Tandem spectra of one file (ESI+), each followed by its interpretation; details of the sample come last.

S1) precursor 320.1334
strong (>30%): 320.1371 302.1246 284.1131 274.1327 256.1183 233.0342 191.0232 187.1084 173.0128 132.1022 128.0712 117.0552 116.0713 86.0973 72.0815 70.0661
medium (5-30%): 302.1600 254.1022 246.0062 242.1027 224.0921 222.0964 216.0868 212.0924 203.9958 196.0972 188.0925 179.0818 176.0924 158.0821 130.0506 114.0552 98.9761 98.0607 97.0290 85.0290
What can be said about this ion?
Best ion formula, uncertain: C13H22NO8+. Another ion of the same compound would help confirm this. Eluted at 3.6 min.
Fragment ions: 320.1371: C13H22NO8+ (precursor); 302.1246: C13H20NO7+ (loss of H2O); 256.1183: C12H18NO5+ (loss of CH2O2 + H2O); 242.1027: C11H16NO5+ (loss of C2H6O3); 224.0921: C11H14NO4+ (loss of C2H8O4); 216.0868: C9H14NO5+ (loss of C4H8O3); 212.0924: C10H14NO4+ (loss of C3H8O4); 196.0972: C10H14NO3+ (loss of C3H8O5); 188.0925: C8H14NO4+ (loss of C5H8O4); 176.0924: C7H14NO4+ (loss of C6H8O4); 158.0821: C7H12NO3+ (loss of C6H10O5); 132.1022: C6H14NO2+ (loss of C7H8O6); 130.0506: C5H8NO3+ (loss of C8H14O5); 128.0712: C6H10NO2+ (loss of C7H12O6); 117.0552: C5H9O3+; 116.0713: C5H10NO2+; 114.0552: C5H8NO2+; 98.0607: C5H8NO+; 97.0290: C5H5O2+; 86.0973: C5H12N+; 85.0290: C4H5O2+; 72.0815: C4H10N+; 70.0661: C4H8N+

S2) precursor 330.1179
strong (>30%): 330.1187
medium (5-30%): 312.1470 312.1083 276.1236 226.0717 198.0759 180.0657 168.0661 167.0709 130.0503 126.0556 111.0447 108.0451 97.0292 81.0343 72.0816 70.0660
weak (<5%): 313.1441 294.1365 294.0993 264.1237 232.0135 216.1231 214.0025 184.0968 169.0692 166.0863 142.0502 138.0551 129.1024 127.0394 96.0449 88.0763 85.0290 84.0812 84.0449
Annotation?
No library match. No formula scored well. Neutral losses: H2O to 312.1083, C5H8O4 to 198.0759, C6H10O5 to 168.0661, C8H13NO5 to 127.0394. By mass alone: 168.0661 C8H10NO3+, 142.0502 C6H8NO3+, 138.0551 C7H8NO2+, 130.0503 C5H8NO3+, 129.1024 C6H13N2O+, 127.0394 C6H7O3+, 126.0556 C6H8NO2+, 111.0447 C6H7O2+, 108.0451 C6H6NO+, 97.0292 C5H5O2+, 96.0449 C5H6NO+, 88.0763 C4H10NO+, 85.0290 C4H5O2+, 84.0812 C5H10N+, 84.0449 C4H6NO+, 81.0343 C5H5O+, 72.0816 C4H10N+, 70.0660 C4H8N+. Often a marker: 84.0812 (lysine or pipecolate immonium), 84.0449 (glutamate or glutamine fragment), 70.0660 (proline immonium); isomers are possible. Eluted at 3.6 min.

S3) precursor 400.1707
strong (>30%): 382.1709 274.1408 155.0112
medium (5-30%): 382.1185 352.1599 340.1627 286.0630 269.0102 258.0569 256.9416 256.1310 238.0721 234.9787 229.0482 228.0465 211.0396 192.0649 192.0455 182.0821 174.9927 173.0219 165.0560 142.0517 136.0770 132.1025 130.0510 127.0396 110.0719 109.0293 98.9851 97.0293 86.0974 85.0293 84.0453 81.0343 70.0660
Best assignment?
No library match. No formula scored well. By mass alone: 132.1025 C6H14NO2+, 130.0510 C5H8NO3+, 127.0396 C6H7O3+, 110.0719 C5H8N3+, 109.0293 C6H5O2+, 97.0293 C5H5O2+, 86.0974 C5H12N+, 85.0293 C4H5O2+, 84.0453 C4H6NO+, 81.0343 C5H5O+. Eluted at 3.6 min.

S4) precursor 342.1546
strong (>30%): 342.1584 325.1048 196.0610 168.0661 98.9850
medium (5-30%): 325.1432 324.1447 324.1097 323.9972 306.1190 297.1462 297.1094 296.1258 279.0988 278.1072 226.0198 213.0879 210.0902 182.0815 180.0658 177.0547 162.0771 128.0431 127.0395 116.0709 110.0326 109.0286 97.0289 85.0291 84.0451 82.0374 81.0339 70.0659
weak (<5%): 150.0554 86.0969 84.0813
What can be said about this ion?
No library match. No formula scored well. Neutral losses: H2O to 324.1447. By mass alone: 168.0661 C8H10NO3+, 162.0771 C6H12NO4+, 127.0395 C6H7O3+, 116.0709 C5H10NO2+, 109.0286 C6H5O2+, 97.0289 C5H5O2+, 86.0969 C5H12N+, 85.0291 C4H5O2+, 84.0813 C5H10N+, 84.0451 C4H6NO+, 81.0339 C5H5O+, 70.0659 C4H8N+. Often a marker: 70.0659 (proline immonium); isomers are possible. Eluted at 3.6 min.

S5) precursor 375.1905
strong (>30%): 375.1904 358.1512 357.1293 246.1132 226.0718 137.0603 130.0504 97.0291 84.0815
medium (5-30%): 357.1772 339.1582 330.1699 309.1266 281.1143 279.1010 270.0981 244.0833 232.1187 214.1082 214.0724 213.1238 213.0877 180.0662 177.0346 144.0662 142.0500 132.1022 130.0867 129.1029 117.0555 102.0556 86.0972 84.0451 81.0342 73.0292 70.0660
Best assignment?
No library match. Tentative formulas, best first: C20H27N2O5+ (score 0.69, explains 73%). Top candidate: [M+H]+ of C20H26N2O5. Assuming C20H27N2O5+: assigned ions: 281.1143 C13H17N2O5+, 246.1132 C14H16NO3+, 232.1187 C10H18NO5+, 226.0718 C10H12NO5+, 214.1082 C10H16NO4+, 214.0724 C9H12NO5+, 213.1238 C10H17N2O3+, 213.0877 C9H13N2O4+, 180.0662 C9H10NO3+, 144.0662 C6H10NO3+, 142.0500 C6H8NO3+, 137.0603 C8H9O2+, 132.1022 C6H14NO2+, 130.0867 C6H12NO2+, 130.0504 C5H8NO3+, 129.1029 C6H13N2O+, 117.0555 C5H9O3+, 102.0556 C4H8NO2+, 97.0291 C5H5O2+, 86.0972 C5H12N+, 84.0815 C5H10N+, 84.0451 C4H6NO+, 81.0342 C5H5O+, 73.0292 C3H5O2+, 70.0660 C4H8N+. Neutral losses: CH3NO to 330.1699. Eluted at 3.7 min.

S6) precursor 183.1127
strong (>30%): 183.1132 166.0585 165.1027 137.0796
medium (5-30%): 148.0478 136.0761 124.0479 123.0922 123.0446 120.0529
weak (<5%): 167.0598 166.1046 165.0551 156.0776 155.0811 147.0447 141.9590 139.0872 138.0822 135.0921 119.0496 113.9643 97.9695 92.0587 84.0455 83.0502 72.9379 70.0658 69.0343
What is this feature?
Best ion formula, uncertain: C9H15N2O2+. Eluted at 3.7 min.

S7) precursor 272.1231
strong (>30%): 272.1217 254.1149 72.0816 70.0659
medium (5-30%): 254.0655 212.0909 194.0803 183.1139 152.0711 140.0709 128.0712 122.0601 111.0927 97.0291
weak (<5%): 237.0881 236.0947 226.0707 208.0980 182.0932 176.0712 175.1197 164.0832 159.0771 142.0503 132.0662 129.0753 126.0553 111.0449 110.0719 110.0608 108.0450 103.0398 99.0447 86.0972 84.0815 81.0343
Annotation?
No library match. Tentative formulas, best first: C11H18N3O5+ (score 0.78, explains 81%). Top candidate: [M+H]+ of C11H17N3O5. Assuming C11H18N3O5+: assigned ions: 254.1149 C11H16N3O4+, 237.0881 C11H13N2O4+, 183.1139 C9H15N2O2+, 182.0932 C8H12N3O2+, 176.0712 C10H10NO2+, 159.0771 C6H11N2O3+, 152.0711 C8H10NO2+, 140.0709 C7H10NO2+, 132.0662 C5H10NO3+, 128.0712 C6H10NO2+, 126.0553 C6H8NO2+, 122.0601 C7H8NO+, 111.0927 C6H11N2+, 111.0449 C6H7O2+, 110.0719 C5H8N3+, 110.0608 C6H8NO+, 108.0450 C6H6NO+, 103.0398 C4H7O3+, 97.0291 C5H5O2+, 86.0972 C5H12N+, 84.0815 C5H10N+, 81.0343 C5H5O+, 72.0816 C4H10N+, 70.0659 C4H8N+. Neutral losses: H2O to 254.1149. Eluted at 3.6 min.

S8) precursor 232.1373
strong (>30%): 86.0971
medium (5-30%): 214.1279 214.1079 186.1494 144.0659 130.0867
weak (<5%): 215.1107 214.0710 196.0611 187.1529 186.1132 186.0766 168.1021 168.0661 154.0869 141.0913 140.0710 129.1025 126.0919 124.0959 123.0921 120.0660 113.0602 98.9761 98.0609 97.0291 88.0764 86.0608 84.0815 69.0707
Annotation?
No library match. No formula scored well. By mass alone: 130.0867 C6H12NO2+, 86.0971 C5H12N+. Often a marker: 86.0971 (leucine or isoleucine immonium); isomers are possible. Eluted at 3.6 min.

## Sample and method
Source given for the study: cereal vinegar sediment (food)
Mass spectrometer: Q Exactive HF-X
This injection: material: cereal vinegar sediment; extract: 80% methanol; method: positive mode, HSS T3, Q Exactive HF-X
Title: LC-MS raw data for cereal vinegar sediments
Tags: cereal vinegar sediment, LC-MS
